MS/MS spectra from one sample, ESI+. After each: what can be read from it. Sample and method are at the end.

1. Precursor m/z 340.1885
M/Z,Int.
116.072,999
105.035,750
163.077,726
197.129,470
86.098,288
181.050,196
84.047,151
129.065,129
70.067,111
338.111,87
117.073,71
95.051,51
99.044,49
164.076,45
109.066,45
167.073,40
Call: C16H26N3O5+; most likely C16H25N3O5 as [M+H]+. No structure assigned. Eluted at 3.1 min.
Annotated peaks: 197.129: C10H17N2O2+ | 181.050: C9H9O4+ | 163.077: C10H11O2+ | 129.065: C5H9N2O2+ | 116.072: C5H10NO2+ | 109.066: C7H9O+ | 105.035: C7H5O+ | 99.044: C5H7O2+ | 95.051: C6H7O+ | 86.098: C5H12N+
Candidates for C16H25N3O5 [M+H]+, with the chance of each: 33% CCC(C)C(NC(=O)C1CCC(=O)N1)C(=O)N1CCCC1C(=O)O | 9% CC(C)CC(NC(=O)C1CCC(=O)N1)C(=O)N1CCCC1C(=O)O | 58% something else

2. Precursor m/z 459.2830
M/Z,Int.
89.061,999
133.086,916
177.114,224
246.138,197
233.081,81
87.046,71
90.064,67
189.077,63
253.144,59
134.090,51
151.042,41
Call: Likely decaethylene glycol, OCCOCCOCCOCCOCCOCCOCCOCCOCCOCCO (C20H42O11, [M+H]+). Likely class: Organooxygen compounds. Eluted at 3.1 min.
Annotated peaks: 233.081: C13H13O4+ | 189.077: C8H13O5+ | 177.114: C8H17O4+ (piece *CCOCCOCCOCCO) | 133.086: C6H13O3+ (piece *CCOCCOCCO) | 89.061: C4H9O2+ (piece *CCOCCO) | 87.046: C4H7O2+
Candidates for C20H42O11 [M+H]+, with the chance of each: 84% decaethylene glycol, OCCOCCOCCOCCOCCOCCOCCOCCOCCOCCO | 16% something else

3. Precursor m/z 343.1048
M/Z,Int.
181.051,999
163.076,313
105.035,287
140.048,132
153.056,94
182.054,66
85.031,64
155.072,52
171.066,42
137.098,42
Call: [M+H-H2O]+ of C15H20O10; a weak lead is COc1cc(C(=O)OCC2OC(O)C(O)C(O)C2O)cc(OC)c1O or something close to it. Eluted at 3.3 min.
Annotated peaks: 181.051: C9H9O4+ | 171.066: C8H11O4+ | 163.076: C10H11O2+ | 155.072: C8H11O3+ | 153.056: C8H9O3+ | 137.098: C9H13O+ | 105.035: C7H5O+ | 85.031: C4H5O2+
Candidates for C15H20O10 [M+H-H2O]+, with the chance of each: 30% COc1cc(C(=O)OCC2OC(O)C(O)C(O)C2O)cc(OC)c1O | 8% Benzoic acid + 1O, 2MeO, O-Hex, COc1cc(C(=O)OC2OC(CO)C(O)C(O)C2O)cc(OC)c1O | 5% COc1cc(C(=O)OC2C(O)OC(CO)C(O)C2O)cc(OC)c1O | 4% COc1cc(C(=O)OC2C(O)C(O)OC(CO)C2O)cc(OC)c1O (in silico) | 53% something else

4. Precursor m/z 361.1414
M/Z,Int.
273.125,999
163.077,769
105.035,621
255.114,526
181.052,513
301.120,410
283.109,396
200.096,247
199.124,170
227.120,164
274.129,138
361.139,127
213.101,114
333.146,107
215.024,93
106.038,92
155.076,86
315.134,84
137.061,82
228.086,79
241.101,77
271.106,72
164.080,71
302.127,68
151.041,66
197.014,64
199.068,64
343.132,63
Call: Ion formula probably C18H21N2O6+. Eluted at 3.2 min.
Annotated peaks: 361.139: C18H21N2O6+ precursor | 343.132: C18H19N2O5+ | 333.146: C17H21N2O5+ | 315.134: C17H19N2O4+ | 301.120: C16H17N2O4+ | 283.109: C16H15N2O3+ | 273.125: C15H17N2O3+ | 255.114: C15H15N2O2+ | 241.101: C14H13N2O2+ | 228.086: C10H14NO5+ | 227.120: C14H15N2O+ | 199.124: C13H15N2+ | 181.052: C9H9O4+ | 163.077: C10H11O2+ | 151.041: C8H7O3+ | 137.061: C8H9O2+ | 105.035: C7H5O+
Candidates for C18H20N2O6 [M+H]+, with the chance of each: 11% Cc1c(C=O)[nH]c(-c2[nH]c(C=O)c(C)c2CCC(=O)O)c1CCC(=O)O (in silico) | 89% something else

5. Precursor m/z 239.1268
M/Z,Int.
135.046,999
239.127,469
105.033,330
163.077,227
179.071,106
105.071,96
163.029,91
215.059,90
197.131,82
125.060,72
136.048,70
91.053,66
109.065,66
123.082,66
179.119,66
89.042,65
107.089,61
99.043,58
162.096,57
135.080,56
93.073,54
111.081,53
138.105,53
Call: Ion formula probably C13H19O4+. A better scan would help confirm this. Eluted at 2.9 min.
Annotated peaks: 239.127: C13H19O4+ precursor | 179.071: C10H11O3+ | 163.077: C10H11O2+ | 135.080: C9H11O+ | 135.046: C8H7O2+ | 125.060: C7H9O2+ | 123.082: C8H11O+ | 111.081: C7H11O+ | 109.065: C7H9O+ | 105.071: C8H9+ | 105.033: C7H5O+ | 99.043: C5H7O2+ | 91.053: C7H7+

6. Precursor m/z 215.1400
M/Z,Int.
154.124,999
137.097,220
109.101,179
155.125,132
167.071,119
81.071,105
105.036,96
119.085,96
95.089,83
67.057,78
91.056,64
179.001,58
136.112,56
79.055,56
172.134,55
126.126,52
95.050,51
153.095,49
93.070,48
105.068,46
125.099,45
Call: Ion formula probably C10H19N2O3+. Eluted at 2.9 min.
Annotated peaks: 172.134: C9H18NO2+ | 154.124: C9H16NO+ | 137.097: C9H13O+ | 136.112: C9H14N+ | 119.085: C9H11+ | 109.101: C8H13+ | 105.068: C3H9N2O2+ | 105.036: C7H5O+ | 95.050: C6H7O+ | 93.070: C7H9+ | 91.056: C7H7+ | 81.071: C6H9+ | 79.055: C6H7+
Candidates for C10H18N2O3 [M+H]+, with the chance of each: 23% 2-[1-[(carbamoylamino)methyl]cyclohexyl]acetic acid, NC(=O)NCC1(CC(=O)O)CCCCC1 | 77% something else

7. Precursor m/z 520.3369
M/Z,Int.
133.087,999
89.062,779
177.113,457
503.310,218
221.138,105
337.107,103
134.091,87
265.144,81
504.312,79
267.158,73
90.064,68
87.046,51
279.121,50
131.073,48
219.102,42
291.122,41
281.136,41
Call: Likely undecaethylene glycol, OCCOCCOCCOCCOCCOCCOCCOCCOCCOCCOCCO (C22H46O12, [M+NH4]+). Likely class: Organooxygen compounds. Eluted at 3.2 min.
Annotated peaks: 503.310: C22H47O12+ | 267.158: C15H23O4+ | 265.144: C15H21O4+ | 221.138: C10H21O5+ (piece *CCOCCOCCOCCOCCO) | 219.102: C13H15O3+ | 177.113: C8H17O4+ (piece *CCOCCOCCOCCO) | 133.087: C6H13O3+ (piece *CCOCCOCCO) | 89.062: C4H9O2+ (piece *CCOCCO) | 87.046: C4H7O2+
Candidates for C22H46O12 [M+NH4]+, with the chance of each: 83% undecaethylene glycol, OCCOCCOCCOCCOCCOCCOCCOCCOCCOCCOCCO | 17% something else

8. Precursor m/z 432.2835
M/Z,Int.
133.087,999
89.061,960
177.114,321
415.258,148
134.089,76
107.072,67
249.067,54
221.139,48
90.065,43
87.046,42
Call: Likely Nonaethylene glycol, OCCOCCOCCOCCOCCOCCOCCOCCOCCO (C18H38O10, [M+NH4]+). Eluted at 3.0 min.
Annotated peaks: 415.258: C18H39O10+ | 221.139: C10H21O5+ (piece *CCOCCOCCOCCOCCO) | 177.114: C8H17O4+ (piece *CCOCCOCCOCCO) | 133.087: C6H13O3+ (piece *CCOCCOCCO) | 107.072: C4H11O3+ (piece *OCCOCCO) | 89.061: C4H9O2+ (piece *CCOCCO) | 87.046: C4H7O2+
Candidates for C18H38O10 [M+NH4]+, with the chance of each: 85% Nonaethylene glycol, OCCOCCOCCOCCOCCOCCOCCOCCOCCO | 15% something else

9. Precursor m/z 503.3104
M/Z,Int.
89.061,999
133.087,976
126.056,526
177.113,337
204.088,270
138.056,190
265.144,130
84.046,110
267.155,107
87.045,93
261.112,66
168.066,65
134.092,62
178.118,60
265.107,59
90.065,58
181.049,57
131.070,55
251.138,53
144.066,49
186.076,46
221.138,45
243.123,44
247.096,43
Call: Likely undecaethylene glycol, OCCOCCOCCOCCOCCOCCOCCOCCOCCOCCOCCO (C22H46O12, [M+H]+). Eluted at 3.2 min.
Annotated peaks: 265.144: C15H21O4+ | 265.107: C14H17O5+ | 261.112: C15H17O4+ | 247.096: C14H15O4+ | 243.123: C12H19O5+ | 221.138: C10H21O5+ (piece *CCOCCOCCOCCOCCO) | 181.049: C9H9O4+ | 177.113: C8H17O4+ (piece *CCOCCOCCOCCO) | 133.087: C6H13O3+ (piece *CCOCCOCCO) | 131.070: C6H11O3+ | 89.061: C4H9O2+ (piece *CCOCCO) | 87.045: C4H7O2+
Candidates for C22H46O12 [M+H]+, with the chance of each: 88% undecaethylene glycol, OCCOCCOCCOCCOCCOCCOCCOCCOCCOCCOCCO | 12% something else

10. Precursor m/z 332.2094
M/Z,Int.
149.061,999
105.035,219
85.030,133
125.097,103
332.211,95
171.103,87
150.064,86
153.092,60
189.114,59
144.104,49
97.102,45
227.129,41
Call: The ion is C16H30NO6+. A better scan would help confirm this. Eluted at 3.0 min.
Annotated peaks: 332.211: C16H30NO6+ precursor | 227.129: C12H19O4+ | 189.114: C9H17O4+ | 171.103: C9H15O3+ | 153.092: C9H13O2+ | 149.061: C9H9O2+ | 144.104: C7H14NO2+ | 125.097: C8H13O+ | 105.035: C7H5O+ | 97.102: C7H13+ | 85.030: C4H5O2+

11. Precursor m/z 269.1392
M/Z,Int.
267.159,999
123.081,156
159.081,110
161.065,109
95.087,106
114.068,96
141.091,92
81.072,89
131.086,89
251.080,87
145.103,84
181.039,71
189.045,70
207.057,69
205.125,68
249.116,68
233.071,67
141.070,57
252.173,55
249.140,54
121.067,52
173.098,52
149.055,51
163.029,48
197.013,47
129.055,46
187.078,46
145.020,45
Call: Ion formula probably C14H21O5+. A better scan would help confirm this. Much of the strong signal is not assigned to this ion. Eluted at 3.2 min.

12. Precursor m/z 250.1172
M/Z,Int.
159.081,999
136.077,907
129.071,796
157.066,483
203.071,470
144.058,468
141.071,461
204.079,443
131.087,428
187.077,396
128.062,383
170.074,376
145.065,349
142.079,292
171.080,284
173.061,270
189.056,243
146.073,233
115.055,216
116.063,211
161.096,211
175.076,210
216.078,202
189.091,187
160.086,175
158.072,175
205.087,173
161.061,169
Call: The ion is C14H17O4+. What was isolated is the M+1 isotope of that ion. Eluted at 3.3 min.

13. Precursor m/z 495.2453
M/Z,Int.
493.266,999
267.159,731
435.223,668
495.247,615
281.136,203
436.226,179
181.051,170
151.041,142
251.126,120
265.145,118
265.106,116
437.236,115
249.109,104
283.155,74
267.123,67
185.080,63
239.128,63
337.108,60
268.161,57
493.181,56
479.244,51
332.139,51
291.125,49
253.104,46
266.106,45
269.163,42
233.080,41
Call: Ion formula probably C20H40NaO12+. A better scan would help confirm this. Eluted at 3.2 min.
Annotated peaks: 495.247: C20H40NaO12+ precursor | 435.223: C18H36NaO10+ | 337.108: C11H22NaO10+ | 283.155: C13H24NaO5+ | 181.051: C9H9O4+ | 151.041: C8H7O3+

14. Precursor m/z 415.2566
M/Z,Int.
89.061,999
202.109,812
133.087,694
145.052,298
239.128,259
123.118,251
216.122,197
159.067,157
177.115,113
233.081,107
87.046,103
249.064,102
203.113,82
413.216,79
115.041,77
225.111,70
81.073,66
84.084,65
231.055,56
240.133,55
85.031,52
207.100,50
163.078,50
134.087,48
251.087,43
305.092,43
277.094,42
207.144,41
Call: Likely Nonaethylene glycol, OCCOCCOCCOCCOCCOCCOCCOCCOCCO (C18H38O10, [M+H]+). Likely class: Organooxygen compounds. Eluted at 3.0 min.
Annotated peaks: 225.111: C12H17O4+ | 207.100: C12H15O3+ | 177.115: C8H17O4+ (piece *CCOCCOCCOCCO) | 163.078: C10H11O2+ | 159.067: C7H11O4+ | 145.052: C6H9O4+ | 133.087: C6H13O3+ (piece *CCOCCOCCO) | 123.118: C9H15+ | 115.041: C5H7O3+ | 89.061: C4H9O2+ (piece *CCOCCO)
Candidates for C18H38O10 [M+H]+, with the chance of each: 76% Nonaethylene glycol, OCCOCCOCCOCCOCCOCCOCCOCCOCCO | 24% something else

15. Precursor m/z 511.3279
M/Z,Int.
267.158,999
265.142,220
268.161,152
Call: The ion is C26H48NaO8+. A better scan would help confirm this. Eluted at 3.1 min.

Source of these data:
Species: Homo sapiens
MS platform: maXis
Preparation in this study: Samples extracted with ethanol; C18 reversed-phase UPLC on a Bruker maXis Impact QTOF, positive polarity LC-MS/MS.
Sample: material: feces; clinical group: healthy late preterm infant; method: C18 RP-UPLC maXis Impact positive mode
